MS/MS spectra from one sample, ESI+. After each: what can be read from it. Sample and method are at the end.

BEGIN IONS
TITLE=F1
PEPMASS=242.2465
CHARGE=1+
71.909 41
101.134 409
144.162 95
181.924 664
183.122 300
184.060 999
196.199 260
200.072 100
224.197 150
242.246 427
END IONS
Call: Best ion formula, uncertain: C15H32NO+. A better scan would help confirm this. Some main peaks are unassigned, so the spectrum may be mixed. It comes off at 83.1 min.

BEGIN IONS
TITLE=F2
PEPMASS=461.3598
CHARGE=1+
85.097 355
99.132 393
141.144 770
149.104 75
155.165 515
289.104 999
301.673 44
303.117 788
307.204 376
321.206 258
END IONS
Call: Best ion formula, uncertain: C29H49O4+. Another ion of the same compound would help confirm this. Some main peaks are unassigned, so the spectrum may be mixed. It comes off at 84.0 min.

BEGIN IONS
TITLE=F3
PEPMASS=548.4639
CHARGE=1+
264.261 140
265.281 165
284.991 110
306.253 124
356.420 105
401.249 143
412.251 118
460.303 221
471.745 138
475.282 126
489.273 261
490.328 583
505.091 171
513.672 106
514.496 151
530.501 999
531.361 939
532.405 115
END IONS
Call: Ion formula C34H62NO4+; adduct and structure open. A better scan would help confirm this. Some main peaks are unassigned, so the spectrum may be mixed. It comes off at 84.6 min.

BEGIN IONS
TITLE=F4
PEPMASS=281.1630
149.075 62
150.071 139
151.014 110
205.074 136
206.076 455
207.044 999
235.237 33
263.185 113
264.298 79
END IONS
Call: Best ion formula, uncertain: C18H21N2O+. A better scan would help confirm this. Some main peaks are unassigned, so the spectrum may be mixed. It comes off at 82.7 min.

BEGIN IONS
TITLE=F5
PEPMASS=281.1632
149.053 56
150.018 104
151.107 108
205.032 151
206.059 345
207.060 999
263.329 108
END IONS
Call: Ion formula C18H21N2O+; adduct and structure open. A better scan would help confirm this. Some main peaks are unassigned, so the spectrum may be mixed. It comes off at 83.8 min.

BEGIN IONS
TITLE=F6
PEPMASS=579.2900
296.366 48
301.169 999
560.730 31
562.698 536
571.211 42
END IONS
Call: Best ion formula, uncertain: C32H44NaO8+. A better scan would help confirm this. Some main peaks are unassigned, so the spectrum may be mixed. It comes off at 83.2 min.

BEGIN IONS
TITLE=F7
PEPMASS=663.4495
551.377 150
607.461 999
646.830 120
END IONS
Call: [M+H]+ of C42H63O4P, probably Tris(2,4-di-tert-butylphenyl)phosphate, CC(C)(C)c1ccc(OP(=O)(Oc2ccc(C(C)(C)C)cc2C(C)(C)C)Oc2ccc(C(C)(C)C)cc2C(C)(C)C)c(C(C)(C)C)c1. A better scan would help confirm this. It comes off at 82.9 min.
Ranked candidates for C42H63O4P [M+H]+: Tris(2,4-di-tert-butylphenyl)phosphate, CC(C)(C)c1ccc(OP(=O)(Oc2ccc(C(C)(C)C)cc2C(C)(C)C)Oc2ccc(C(C)(C)C)cc2C(C)(C)C)c(C(C)(C)C)c1, p=0.74; tris(3,5-ditert-butylphenyl) phosphate, CC(C)(C)c1cc(OP(=O)(Oc2cc(C(C)(C)C)cc(C(C)(C)C)c2)Oc2cc(C(C)(C)C)cc(C(C)(C)C)c2)cc(C(C)(C)C)c1, p=0.04; other, p=0.22

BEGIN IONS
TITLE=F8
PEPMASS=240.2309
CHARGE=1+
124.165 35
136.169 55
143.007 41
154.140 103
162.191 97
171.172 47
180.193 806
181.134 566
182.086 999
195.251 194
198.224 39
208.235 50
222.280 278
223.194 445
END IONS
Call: Best ion formula, uncertain: C15H30NO+. A better scan would help confirm this. Some main peaks are unassigned, so the spectrum may be mixed. It comes off at 83.3 min.

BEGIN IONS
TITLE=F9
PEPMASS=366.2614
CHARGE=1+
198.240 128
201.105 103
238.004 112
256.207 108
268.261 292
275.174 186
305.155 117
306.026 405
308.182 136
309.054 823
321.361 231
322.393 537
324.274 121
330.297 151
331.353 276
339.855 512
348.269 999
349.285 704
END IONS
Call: Best ion formula, uncertain: C21H36NO4+. Some main peaks are unassigned, so the spectrum may be mixed. It comes off at 83.6 min.

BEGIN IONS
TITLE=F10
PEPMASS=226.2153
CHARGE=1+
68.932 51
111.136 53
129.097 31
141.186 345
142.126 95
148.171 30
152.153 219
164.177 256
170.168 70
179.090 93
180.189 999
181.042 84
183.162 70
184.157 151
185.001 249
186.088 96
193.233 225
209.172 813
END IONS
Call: Best ion formula, uncertain: C14H28NO+. Another ion of the same compound would help confirm this. Some main peaks are unassigned, so the spectrum may be mixed. It comes off at 84.1 min.

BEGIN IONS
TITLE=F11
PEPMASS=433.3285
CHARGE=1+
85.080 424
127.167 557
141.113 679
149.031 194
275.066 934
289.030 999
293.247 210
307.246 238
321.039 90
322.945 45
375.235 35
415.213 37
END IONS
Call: Best ion formula, uncertain: C27H45O4+. A better scan would help confirm this. Some main peaks are unassigned, so the spectrum may be mixed. It comes off at 83.1 min.

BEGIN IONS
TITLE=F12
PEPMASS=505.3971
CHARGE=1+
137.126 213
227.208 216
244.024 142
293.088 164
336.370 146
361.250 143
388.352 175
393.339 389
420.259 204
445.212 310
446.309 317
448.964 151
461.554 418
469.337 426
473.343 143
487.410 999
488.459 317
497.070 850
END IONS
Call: Best ion formula, uncertain: C30H53N2O4+. A better scan would help confirm this. Some main peaks are unassigned, so the spectrum may be mixed. It comes off at 84.3 min.

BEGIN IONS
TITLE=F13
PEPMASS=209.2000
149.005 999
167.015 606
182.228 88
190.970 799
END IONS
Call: Likely siloxane background ion. A better scan would help confirm this. It comes off at 82.8 min.

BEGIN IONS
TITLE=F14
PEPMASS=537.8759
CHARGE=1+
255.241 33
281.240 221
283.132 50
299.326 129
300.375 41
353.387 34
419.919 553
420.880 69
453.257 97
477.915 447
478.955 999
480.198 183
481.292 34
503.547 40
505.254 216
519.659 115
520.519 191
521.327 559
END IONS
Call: Likely inorganic or metal-containing ion. A better scan would help confirm this. It comes off at 83.8 min.

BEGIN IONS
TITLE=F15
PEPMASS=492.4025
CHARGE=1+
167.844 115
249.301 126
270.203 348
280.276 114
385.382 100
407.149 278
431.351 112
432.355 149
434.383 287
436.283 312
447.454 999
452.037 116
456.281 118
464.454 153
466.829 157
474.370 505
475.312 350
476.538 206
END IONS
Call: Best ion formula, uncertain: C30H54NO4+. Some main peaks are unassigned, so the spectrum may be mixed. It comes off at 83.8 min.

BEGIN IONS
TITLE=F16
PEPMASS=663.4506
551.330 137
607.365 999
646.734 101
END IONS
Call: Ion formula C42H64O4P+; adduct and structure open. A better scan would help confirm this. Some main peaks are unassigned, so the spectrum may be mixed. It comes off at 84.0 min.

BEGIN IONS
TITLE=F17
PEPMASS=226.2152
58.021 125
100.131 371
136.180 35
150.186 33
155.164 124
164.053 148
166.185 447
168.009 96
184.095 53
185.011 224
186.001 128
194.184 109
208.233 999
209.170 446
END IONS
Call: Best ion formula, uncertain: C14H28NO+. Another ion of the same compound would help confirm this. Some main peaks are unassigned, so the spectrum may be mixed. It comes off at 83.0 min.

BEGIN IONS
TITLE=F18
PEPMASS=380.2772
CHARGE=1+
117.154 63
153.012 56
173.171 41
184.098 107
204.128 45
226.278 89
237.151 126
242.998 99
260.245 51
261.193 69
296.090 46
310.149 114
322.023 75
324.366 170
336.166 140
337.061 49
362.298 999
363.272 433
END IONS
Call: Best ion formula, uncertain: C22H38NO4+. A better scan would help confirm this. Some main peaks are unassigned, so the spectrum may be mixed. It comes off at 83.4 min.

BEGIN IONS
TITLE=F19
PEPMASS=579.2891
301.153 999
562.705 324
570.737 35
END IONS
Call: Best ion formula, uncertain: C32H44NaO8+. A better scan would help confirm this. Some main peaks are unassigned, so the spectrum may be mixed. It comes off at 84.3 min.

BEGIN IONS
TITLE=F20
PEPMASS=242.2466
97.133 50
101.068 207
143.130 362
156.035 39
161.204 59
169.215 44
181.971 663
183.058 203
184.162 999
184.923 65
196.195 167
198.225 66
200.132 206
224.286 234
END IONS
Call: Best ion formula, uncertain: C15H32NO+. A better scan would help confirm this. Some main peaks are unassigned, so the spectrum may be mixed. It comes off at 84.1 min.

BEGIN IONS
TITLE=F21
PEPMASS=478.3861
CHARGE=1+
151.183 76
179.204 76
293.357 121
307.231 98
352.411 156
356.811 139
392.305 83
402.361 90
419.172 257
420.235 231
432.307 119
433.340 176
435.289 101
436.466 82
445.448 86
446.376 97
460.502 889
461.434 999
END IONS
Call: Best ion formula, uncertain: C29H52NO4+. A better scan would help confirm this. Some main peaks are unassigned, so the spectrum may be mixed. It comes off at 83.6 min.

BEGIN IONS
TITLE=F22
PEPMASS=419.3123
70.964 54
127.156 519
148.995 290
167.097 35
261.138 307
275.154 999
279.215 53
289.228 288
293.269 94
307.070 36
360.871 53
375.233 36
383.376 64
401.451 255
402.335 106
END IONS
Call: Best ion formula, uncertain: C26H43O4+. A better scan would help confirm this. Some main peaks are unassigned, so the spectrum may be mixed. It comes off at 83.2 min.

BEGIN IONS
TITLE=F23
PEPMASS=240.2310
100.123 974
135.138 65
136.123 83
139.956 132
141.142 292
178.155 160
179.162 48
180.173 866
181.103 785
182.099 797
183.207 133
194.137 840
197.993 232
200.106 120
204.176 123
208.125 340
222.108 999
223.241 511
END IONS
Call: Best ion formula, uncertain: C15H30NO+. A better scan would help confirm this. Some main peaks are unassigned, so the spectrum may be mixed. It comes off at 84.4 min.

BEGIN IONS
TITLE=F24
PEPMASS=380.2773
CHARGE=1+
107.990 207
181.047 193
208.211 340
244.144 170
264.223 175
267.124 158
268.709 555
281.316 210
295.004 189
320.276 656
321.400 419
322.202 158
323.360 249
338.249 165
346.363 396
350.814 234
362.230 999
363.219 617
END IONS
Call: Best ion formula, uncertain: C22H38NO4+. Some main peaks are unassigned, so the spectrum may be mixed. It comes off at 84.5 min.

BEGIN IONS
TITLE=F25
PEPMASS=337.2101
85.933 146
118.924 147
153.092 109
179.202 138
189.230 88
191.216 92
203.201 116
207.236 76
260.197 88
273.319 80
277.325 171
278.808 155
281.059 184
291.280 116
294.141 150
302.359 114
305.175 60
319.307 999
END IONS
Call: Best ion formula, uncertain: C18H29N2O4+. A better scan would help confirm this. Some main peaks are unassigned, so the spectrum may be mixed. It comes off at 83.4 min.

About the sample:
Source: Homo sapiens
Instrument: LTQ Orbitrap Velos
Treatment: icMERS-CoV infection
Time: 48 h
Method: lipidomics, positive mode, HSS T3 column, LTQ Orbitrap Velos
Extract: MPLEx chloroform phase (lipids)
Material: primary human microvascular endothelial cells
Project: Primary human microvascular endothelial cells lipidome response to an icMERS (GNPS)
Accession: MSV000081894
